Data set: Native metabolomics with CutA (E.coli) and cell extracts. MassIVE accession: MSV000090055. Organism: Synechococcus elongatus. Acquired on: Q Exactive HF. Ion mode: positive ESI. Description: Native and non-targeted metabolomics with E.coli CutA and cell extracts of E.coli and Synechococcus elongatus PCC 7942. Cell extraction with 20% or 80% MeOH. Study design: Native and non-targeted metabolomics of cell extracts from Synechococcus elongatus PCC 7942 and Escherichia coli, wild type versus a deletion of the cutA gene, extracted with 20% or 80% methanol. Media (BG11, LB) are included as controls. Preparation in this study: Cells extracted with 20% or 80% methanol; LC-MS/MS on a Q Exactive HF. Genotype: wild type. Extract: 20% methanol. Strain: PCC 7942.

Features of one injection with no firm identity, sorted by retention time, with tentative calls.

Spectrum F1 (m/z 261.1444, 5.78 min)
84.0449	43	C4H6NO+
86.0969	100	C5H12N+
130.0500	13	C5H8NO3+
132.1019	38	C6H14NO2+
142.0500	4	C6H8NO3+
170.1171	4	C9H16NO2+
198.1124	15	C10H16NO3+
220.8206	5
244.1172	7
Call: [M+H]+ of C11H20N2O5; a weak lead is 2-[[(4S)-4-amino-4-carboxybutanoyl]amino]hexanoic acid, CCCCC(NC(=O)CCC(N)C(=O)O)C(=O)O or something close to it. Likely class: Carboxylic acids and derivatives. (p = 0.51).
Ranked candidates for C11H20N2O5 [M+H]+: gamma-Glutamylleucine, CC(C)CC(NC(=O)CCC(N)C(=O)O)C(=O)O: 0.30 | gamma-Glu-Ile, CCC(C)C(NC(=O)CCC(N)C(=O)O)C(=O)O: 0.15 | 2-[[(4S)-4-amino-4-carboxybutanoyl]amino]hexanoic acid, CCCCC(NC(=O)CCC(N)C(=O)O)C(=O)O: 0.08 | not listed: 0.47

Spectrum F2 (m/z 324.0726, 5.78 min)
207.0671	12	C12H7N4+
209.0825	24	C12H9N4+
235.0613	37	C13H7N4O+
237.0769	5	C13H9N4O+
263.0559	8
280.0827	100	C14H10N5O2+
306.0631	16	C15H8N5O3+
Call: C15H10N5O4+; most likely C15H9N5O4 as [M+H]+. No structure assigned. (p = 0.87)

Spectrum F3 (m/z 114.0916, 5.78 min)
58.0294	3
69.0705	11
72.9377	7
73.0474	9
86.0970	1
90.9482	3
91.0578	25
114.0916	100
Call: C6H12NO+; most likely C6H11NO as [M+H]+. No structure assigned.

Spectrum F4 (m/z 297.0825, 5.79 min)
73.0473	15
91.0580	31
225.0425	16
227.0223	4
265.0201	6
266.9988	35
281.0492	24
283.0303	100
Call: Probably not a sample metabolite as such: iron adduct ion, FeC10H25O4S+. (p = 0.68)

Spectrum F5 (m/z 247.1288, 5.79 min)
72.0814	61	C4H10N+
84.0449	32	C4H6NO+
118.0864	31	C5H12NO2+
124.0871	100
130.0505	11	C5H8NO3+
148.0869	5
166.9847	4
184.0970	16	C9H14NO3+
230.1019	8	C10H16NO5+
Call: C10H19N2O5+; most likely C10H18N2O5 as [M+H]+. No structure assigned. Likely class: Carboxylic acids and derivatives. (p = 0.99).
Ranked candidates for C10H18N2O5 [M+H]+: gamma-glutamylvaline, CC(C)C(NC(=O)CCC(N)C(=O)O)C(=O)O: 0.28 | 2-amino-5-[[(1S)-1-carboxybutyl]amino]-5-oxopentanoic acid, CCCC(NC(=O)CCC(N)C(=O)O)C(=O)O: 0.08 | H-glu-val-oh, CC(C)C(NC(=O)C(N)CCC(=O)O)C(=O)O: 0.04 | not listed: 0.60

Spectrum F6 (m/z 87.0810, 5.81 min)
53.0029	6
55.0549	10	C4H7+
56.9655	13
59.0498	17	C3H7O+
69.0705	100	C5H9+
87.0809	17	C5H11O+ (precursor)
Call: C5H11O+; most likely C5H10O as [M+H]+. No structure assigned. (p = 0.89).
Ranked candidates for C5H10O [M+H]+: Pentanal, CCCCC=O: 0.28 | Cyclopentanol, OC1CCCC1: 0.06 | 1-Penten-3-ol, C=CC(O)CC: 0.05 | Tetrahydropyran, C1CCOCC1: 0.05 | not listed: 0.56

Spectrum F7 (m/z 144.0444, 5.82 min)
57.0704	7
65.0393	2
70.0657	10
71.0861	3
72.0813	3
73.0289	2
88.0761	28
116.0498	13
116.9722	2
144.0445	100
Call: Ion formula C9H6NO+; adduct and structure open.

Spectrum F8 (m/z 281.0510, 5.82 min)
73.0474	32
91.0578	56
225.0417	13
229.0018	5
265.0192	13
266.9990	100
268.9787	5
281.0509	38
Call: Likely siloxane background ion. (p = 0.95)

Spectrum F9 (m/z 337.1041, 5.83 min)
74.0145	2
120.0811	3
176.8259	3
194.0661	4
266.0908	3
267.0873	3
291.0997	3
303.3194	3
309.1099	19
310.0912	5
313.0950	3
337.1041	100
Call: Formula candidates: C16H21N2O2S2+, score 0.51. Top candidate: [M+H]+ of C16H20N2O2S2. Assuming C16H21N2O2S2+: assigned ions: 309.1099 C15H21N2OS2+, 291.0997 C15H19N2S2+, 267.0873 C14H19OS2+, 194.0661 C7H16NOS2+, 120.0811 C8H10N+. Precursor loses CO to 309.1099, CH2O2 to 291.0997.

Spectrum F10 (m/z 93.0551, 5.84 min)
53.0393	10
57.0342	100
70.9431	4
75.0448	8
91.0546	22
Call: Precursor loses 2 H2O to 57.0342.

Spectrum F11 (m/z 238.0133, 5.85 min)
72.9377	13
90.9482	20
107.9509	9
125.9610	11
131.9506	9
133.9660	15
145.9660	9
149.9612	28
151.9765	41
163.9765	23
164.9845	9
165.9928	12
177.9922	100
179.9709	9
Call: Likely inorganic or metal-containing ion. (p = 0.80)

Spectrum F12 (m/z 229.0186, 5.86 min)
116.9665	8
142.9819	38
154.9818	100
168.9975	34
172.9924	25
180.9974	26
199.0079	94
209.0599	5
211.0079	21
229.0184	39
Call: Precursor loses H2O to 211.0079, CH2O to 199.0079, C2H4O2 to 168.9975.

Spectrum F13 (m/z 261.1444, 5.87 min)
84.0449	38	C4H6NO+
86.0969	100	C5H12N+
130.0500	13	C5H8NO3+
132.1020	33	C6H14NO2+
198.1121	11	C10H16NO3+
244.1183	7	C11H18NO5+
Call: [M+H]+ of C11H20N2O5; a weak lead is 2-[[(4S)-4-amino-4-carboxybutanoyl]amino]hexanoic acid, CCCCC(NC(=O)CCC(N)C(=O)O)C(=O)O or something close to it. Likely class: Carboxylic acids and derivatives. (p = 0.51).
Ranked candidates for C11H20N2O5 [M+H]+: gamma-Glutamylleucine, CC(C)CC(NC(=O)CCC(N)C(=O)O)C(=O)O: 0.30 | gamma-Glu-Ile, CCC(C)C(NC(=O)CCC(N)C(=O)O)C(=O)O: 0.15 | 2-[[(4S)-4-amino-4-carboxybutanoyl]amino]hexanoic acid, CCCCC(NC(=O)CCC(N)C(=O)O)C(=O)O: 0.08 | not listed: 0.47

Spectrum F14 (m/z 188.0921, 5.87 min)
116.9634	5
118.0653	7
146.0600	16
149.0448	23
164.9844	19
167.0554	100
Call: Likely siloxane background ion. (p = 0.95)

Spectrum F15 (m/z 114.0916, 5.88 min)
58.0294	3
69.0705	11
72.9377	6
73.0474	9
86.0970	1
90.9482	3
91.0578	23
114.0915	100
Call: C6H12NO+; most likely C6H11NO as [M+H]+. No structure assigned.

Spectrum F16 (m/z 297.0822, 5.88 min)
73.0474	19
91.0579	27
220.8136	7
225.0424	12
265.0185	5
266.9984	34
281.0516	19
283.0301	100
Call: Probably not a sample metabolite as such: iron adduct ion, FeC10H25O4S+. (p = 0.68)

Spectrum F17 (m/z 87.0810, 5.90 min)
53.0028	8
55.0549	10	C4H7+
56.9655	13
59.0498	20	C3H7O+
69.0705	100	C5H9+
87.0809	21	C5H11O+ (precursor)
Call: C5H11O+; most likely C5H10O as [M+H]+. No structure assigned. (p = 0.89).
Ranked candidates for C5H10O [M+H]+: Pentanal, CCCCC=O: 0.28 | Cyclopentanol, OC1CCCC1: 0.06 | 1-Penten-3-ol, C=CC(O)CC: 0.05 | Tetrahydropyran, C1CCOCC1: 0.05 | not listed: 0.56

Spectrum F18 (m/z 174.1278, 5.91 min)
57.0340	5
57.0705	3	C4H9+
88.0219	4
115.1426	2
118.0652	10	C8H8N+
118.9676	3
132.0437	2
132.0808	25	C9H10N+
142.1721	2
144.0808	4	C10H10N+
145.0887	5	C10H11N+•
146.0598	7
159.1041	7	C11H13N+•
174.1277	100	C12H16N+ (precursor)
Call: Likely 2,2,4-Trimethyl-1,2-dihydroquinoline, CC1=CC(C)(C)Nc2ccccc21 (C12H15N, [M+H]+). (p = 0.75).
Ranked candidates for C12H15N [M+H]+: 2,2,4-Trimethyl-1,2-dihydroquinoline, CC1=CC(C)(C)Nc2ccccc21: 0.75 | not listed: 0.25

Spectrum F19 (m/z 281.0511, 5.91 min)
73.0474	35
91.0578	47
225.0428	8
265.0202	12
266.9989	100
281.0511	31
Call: Likely siloxane background ion. (p = 0.95)

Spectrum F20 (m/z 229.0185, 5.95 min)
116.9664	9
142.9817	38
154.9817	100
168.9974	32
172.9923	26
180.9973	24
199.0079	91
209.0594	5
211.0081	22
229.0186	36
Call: Precursor loses H2O to 211.0081, CH2O to 199.0079, C2H4O2 to 168.9974.

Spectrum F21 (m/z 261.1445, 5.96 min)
84.0449	40	C4H6NO+
86.0969	100	C5H12N+
130.0502	13	C5H8NO3+
132.1021	36	C6H14NO2+
163.0158	4
198.1127	12	C10H16NO3+
244.1177	9	C11H18NO5+
Call: [M+H]+ of C11H20N2O5; a weak lead is 2-[[(4S)-4-amino-4-carboxybutanoyl]amino]hexanoic acid, CCCCC(NC(=O)CCC(N)C(=O)O)C(=O)O or something close to it. Likely class: Carboxylic acids and derivatives. (p = 0.51).
Ranked candidates for C11H20N2O5 [M+H]+: gamma-Glutamylleucine, CC(C)CC(NC(=O)CCC(N)C(=O)O)C(=O)O: 0.30 | gamma-Glu-Ile, CCC(C)C(NC(=O)CCC(N)C(=O)O)C(=O)O: 0.15 | 2-[[(4S)-4-amino-4-carboxybutanoyl]amino]hexanoic acid, CCCCC(NC(=O)CCC(N)C(=O)O)C(=O)O: 0.08 | not listed: 0.47

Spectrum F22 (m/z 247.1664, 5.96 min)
72.0814	63	C4H10N+
84.0449	33
118.0866	38
124.0871	100	C6H10N3+
130.0503	9
148.0869	5	C8H10N3+
156.1015	4
165.1138	4	C8H13N4+
184.0967	15
230.1021	6
Call: Ion formula probably C12H19N6+. The call may need more than this one scan. (p = 0.77)

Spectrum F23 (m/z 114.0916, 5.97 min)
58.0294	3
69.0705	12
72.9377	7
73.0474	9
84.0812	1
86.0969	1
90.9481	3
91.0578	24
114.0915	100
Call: C6H12NO+; most likely C6H11NO as [M+H]+. No structure assigned.

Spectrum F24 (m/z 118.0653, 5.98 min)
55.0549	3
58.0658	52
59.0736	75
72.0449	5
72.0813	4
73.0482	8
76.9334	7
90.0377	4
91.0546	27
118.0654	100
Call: Ion formula C8H8N+; adduct and structure open.

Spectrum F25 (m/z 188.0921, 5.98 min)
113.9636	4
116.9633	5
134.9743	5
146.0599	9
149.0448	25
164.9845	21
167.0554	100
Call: Likely siloxane background ion. (p = 0.95)

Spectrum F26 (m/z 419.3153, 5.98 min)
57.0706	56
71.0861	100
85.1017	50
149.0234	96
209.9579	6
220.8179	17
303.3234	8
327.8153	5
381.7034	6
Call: Fragments with one fitting formula: 85.1017 C6H13+, 71.0861 C5H11+.

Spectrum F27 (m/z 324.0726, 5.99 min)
207.0660	11	C12H7N4+
209.0821	24	C12H9N4+
235.0614	37	C13H7N4O+
237.0773	4	C13H9N4O+
263.0560	8
280.0827	100	C14H10N5O2+
306.0611	16
Call: C15H10N5O4+; most likely C15H9N5O4 as [M+H]+. No structure assigned. (p = 0.87)

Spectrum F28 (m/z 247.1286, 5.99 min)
72.0813	60	C4H10N+
84.0449	31	C4H6NO+
118.0864	28	C5H12NO2+
124.0870	100
130.0502	9	C5H8NO3+
148.0868	4
184.0971	14	C9H14NO3+
230.1023	7	C10H16NO5+
Call: C10H19N2O5+; most likely C10H18N2O5 as [M+H]+. No structure assigned. Likely class: Carboxylic acids and derivatives. (p = 0.99).
Ranked candidates for C10H18N2O5 [M+H]+: gamma-glutamylvaline, CC(C)C(NC(=O)CCC(N)C(=O)O)C(=O)O: 0.28 | 2-amino-5-[[(1S)-1-carboxybutyl]amino]-5-oxopentanoic acid, CCCC(NC(=O)CCC(N)C(=O)O)C(=O)O: 0.08 | H-glu-val-oh, CC(C)C(NC(=O)C(N)CCC(=O)O)C(=O)O: 0.04 | not listed: 0.60

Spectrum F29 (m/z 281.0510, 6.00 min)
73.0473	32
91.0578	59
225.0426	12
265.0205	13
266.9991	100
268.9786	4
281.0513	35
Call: Likely siloxane background ion. (p = 0.95)
